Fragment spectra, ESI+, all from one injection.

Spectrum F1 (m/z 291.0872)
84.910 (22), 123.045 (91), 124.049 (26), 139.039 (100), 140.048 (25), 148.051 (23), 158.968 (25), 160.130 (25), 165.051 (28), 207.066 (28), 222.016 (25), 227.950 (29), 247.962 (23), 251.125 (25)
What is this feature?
Main product ions: 139.039 C7H7O3+, 123.045 C7H7O2+. Tentatively epicatechin, Oc1cc(O)c2c(c1)OC(c1ccc(O)c(O)c1)C(O)C2 (C15H14O6, [M+H]+). Observed at 2.6 min.

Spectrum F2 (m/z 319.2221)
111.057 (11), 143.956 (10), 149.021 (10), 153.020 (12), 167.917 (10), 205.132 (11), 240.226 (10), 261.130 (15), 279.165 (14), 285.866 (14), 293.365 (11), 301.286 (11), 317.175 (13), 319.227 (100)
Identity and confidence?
Ion formula probably C18H32NaO3+. This ion alone may not settle the call. Observed at 6.8 min.

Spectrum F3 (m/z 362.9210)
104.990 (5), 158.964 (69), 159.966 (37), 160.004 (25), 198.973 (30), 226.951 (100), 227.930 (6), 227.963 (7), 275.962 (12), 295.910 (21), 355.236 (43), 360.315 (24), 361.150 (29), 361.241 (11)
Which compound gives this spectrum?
Reads as inorganic or metal-containing ion. Estimated probability 0.65. Observed at 9.9 min.

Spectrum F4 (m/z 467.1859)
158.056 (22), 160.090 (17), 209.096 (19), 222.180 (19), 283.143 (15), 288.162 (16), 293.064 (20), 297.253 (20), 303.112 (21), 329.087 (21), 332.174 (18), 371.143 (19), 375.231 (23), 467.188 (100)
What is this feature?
Ion formula probably C21H32NaO10+. This ion alone may not settle the call. Observed at 3.1 min.

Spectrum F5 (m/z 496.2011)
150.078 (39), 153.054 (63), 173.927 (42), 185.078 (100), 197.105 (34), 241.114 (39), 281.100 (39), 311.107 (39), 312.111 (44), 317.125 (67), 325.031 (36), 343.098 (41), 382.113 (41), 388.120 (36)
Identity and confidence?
Fragment formulas: 317.125 C14H21O8+, 153.054 C8H9O3+. Ion formula probably C20H34NO13+. Observed at 2.9 min.

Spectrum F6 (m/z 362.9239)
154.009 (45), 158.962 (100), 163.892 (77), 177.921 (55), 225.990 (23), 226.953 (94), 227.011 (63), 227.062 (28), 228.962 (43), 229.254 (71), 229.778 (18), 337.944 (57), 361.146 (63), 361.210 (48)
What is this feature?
Reads as inorganic or metal-containing ion. This scan alone may not settle the call. Estimated probability 0.74. Observed at 9.8 min.

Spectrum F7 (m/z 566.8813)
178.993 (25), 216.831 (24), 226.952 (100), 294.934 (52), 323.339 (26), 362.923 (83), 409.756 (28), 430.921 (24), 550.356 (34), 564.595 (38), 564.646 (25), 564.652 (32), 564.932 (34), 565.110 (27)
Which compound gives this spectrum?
Reads as inorganic or metal-containing ion. Estimated probability 0.65. Observed at 9.7 min.

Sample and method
Organism or sample type: Homo sapiens
MS platform: maXis
Sample metadata: clinical group: healthy; method: electrospray ionization (positive), C18 reverse phase, maXis Impact; extract: ethanol-water (1:1); material: skin swab
Dataset: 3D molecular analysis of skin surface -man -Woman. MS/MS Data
